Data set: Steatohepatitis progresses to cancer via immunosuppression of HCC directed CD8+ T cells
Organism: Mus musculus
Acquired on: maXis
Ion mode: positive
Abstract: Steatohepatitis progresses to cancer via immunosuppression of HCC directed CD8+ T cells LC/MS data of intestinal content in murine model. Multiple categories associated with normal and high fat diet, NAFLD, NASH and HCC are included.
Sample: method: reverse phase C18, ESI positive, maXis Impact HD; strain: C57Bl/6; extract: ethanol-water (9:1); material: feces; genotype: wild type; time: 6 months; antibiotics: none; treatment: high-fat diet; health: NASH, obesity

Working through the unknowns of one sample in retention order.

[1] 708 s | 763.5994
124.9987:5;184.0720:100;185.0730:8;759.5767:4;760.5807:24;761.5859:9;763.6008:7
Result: Tentatively the lipid PC 34:0 (C42H84NO8P, [M+H]+). The selected precursor is its M+1 isotope peak.

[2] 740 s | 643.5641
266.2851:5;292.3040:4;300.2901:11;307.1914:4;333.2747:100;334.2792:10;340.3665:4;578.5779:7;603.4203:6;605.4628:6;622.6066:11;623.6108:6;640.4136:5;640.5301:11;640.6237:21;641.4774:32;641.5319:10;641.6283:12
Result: Best ion formula, uncertain: C42H75O4+.

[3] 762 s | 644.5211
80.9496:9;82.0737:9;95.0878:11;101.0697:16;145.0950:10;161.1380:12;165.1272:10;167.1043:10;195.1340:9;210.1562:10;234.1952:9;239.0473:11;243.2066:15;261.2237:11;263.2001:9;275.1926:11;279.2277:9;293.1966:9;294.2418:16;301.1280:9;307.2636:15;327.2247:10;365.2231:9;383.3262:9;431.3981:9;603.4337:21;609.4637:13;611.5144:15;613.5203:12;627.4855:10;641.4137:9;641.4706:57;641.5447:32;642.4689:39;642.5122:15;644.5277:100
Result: Low-mass fragments fit 165.1272 C11H17O+, 161.1380 C6H17N4O+, 101.0697 C4H9N2O+.

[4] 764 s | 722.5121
79.0538:9 "C6H7+";86.0951:11 "C5H12N+";119.0884:7;120.9596:7;121.0951:11;124.9971:13;129.0718:11;146.9802:27;161.1333:7;184.0720:100 "C5H15NO4P+";185.0723:11;203.1757:7;264.2687:8 "C18H34N+";279.2297:7 "C18H31O2+";359.2563:45 "C23H35O3+";360.2683:19 "C26H34N+";364.2597:23;542.4918:81 "C36H64NO2+";543.4899:52;581.4955:15;582.5008:13 "C35H69NO3P+";600.5072:8;664.5433:8;666.4880:67;666.5533:7;667.4870:44 "C38H70NO6P+•";681.4758:13;685.4485:8;686.4487:8;718.8180:20;719.4725:7;719.5427:18;719.8135:17;720.4576:7;720.5912:16;722.5108:23 "precursor"
Result: Best ion formula, uncertain: C41H73NO7P+. Class: Glycerophospholipids.

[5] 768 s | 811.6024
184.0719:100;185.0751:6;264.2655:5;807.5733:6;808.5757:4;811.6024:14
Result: Probably PC 38:4, C46H84NO8P, as [M+H]+. The selected precursor is its M+1 isotope peak.

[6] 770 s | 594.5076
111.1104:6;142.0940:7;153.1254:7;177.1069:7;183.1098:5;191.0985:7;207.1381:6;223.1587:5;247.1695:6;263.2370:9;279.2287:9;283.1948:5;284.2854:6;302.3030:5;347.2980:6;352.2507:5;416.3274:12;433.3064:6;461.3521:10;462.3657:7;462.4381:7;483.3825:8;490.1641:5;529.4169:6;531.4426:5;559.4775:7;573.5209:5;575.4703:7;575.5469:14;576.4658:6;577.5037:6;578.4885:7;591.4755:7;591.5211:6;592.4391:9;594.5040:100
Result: Best ion formula, uncertain: C34H69NNaO5+. This ion alone may not settle the call.

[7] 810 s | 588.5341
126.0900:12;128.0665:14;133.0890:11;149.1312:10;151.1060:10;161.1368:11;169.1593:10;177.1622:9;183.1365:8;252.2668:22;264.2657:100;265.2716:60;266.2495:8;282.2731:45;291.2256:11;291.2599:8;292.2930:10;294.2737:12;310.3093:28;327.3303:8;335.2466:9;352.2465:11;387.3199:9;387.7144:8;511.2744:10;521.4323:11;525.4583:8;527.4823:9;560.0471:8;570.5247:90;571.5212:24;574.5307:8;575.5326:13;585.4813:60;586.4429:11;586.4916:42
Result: Likely formula C38H69NO3 ([M+H]+, ion C38H70NO3+).

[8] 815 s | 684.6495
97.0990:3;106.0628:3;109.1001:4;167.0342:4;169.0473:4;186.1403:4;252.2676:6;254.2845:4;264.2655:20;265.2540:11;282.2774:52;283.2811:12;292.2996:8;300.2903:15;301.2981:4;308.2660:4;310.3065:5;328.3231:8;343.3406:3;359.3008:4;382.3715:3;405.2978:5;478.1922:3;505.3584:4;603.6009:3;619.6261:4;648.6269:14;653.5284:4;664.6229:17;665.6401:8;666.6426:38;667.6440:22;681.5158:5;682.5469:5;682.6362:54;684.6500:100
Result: Best ion formula, uncertain: C42H86NO5+. This scan alone may not settle the call.

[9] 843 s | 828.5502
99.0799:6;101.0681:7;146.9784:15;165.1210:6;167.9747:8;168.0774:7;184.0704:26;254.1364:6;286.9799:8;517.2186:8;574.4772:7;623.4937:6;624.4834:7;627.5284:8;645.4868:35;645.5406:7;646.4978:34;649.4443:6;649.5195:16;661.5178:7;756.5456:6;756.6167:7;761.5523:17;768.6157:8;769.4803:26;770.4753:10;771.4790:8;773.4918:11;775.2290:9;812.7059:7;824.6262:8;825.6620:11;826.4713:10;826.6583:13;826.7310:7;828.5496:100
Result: Tentatively the lipid PC O-38:7;O (C46H80NO8P, [M+Na]+).

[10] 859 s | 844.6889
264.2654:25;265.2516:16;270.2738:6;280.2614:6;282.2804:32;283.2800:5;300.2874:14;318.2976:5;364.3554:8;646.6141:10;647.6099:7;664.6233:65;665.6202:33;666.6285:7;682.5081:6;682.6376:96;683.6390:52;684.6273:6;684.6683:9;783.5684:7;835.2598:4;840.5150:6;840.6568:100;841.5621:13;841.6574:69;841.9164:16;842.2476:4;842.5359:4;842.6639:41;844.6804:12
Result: The ion is C48H94NO10+.

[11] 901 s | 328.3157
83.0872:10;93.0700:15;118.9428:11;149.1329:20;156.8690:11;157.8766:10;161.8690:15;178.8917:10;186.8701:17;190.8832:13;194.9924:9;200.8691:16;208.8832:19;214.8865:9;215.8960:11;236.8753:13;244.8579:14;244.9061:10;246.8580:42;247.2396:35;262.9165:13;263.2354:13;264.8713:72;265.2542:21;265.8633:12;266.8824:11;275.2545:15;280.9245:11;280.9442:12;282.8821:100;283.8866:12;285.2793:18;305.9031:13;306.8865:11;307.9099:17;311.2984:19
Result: Low-mass fragments fit 93.0700 C7H9+.
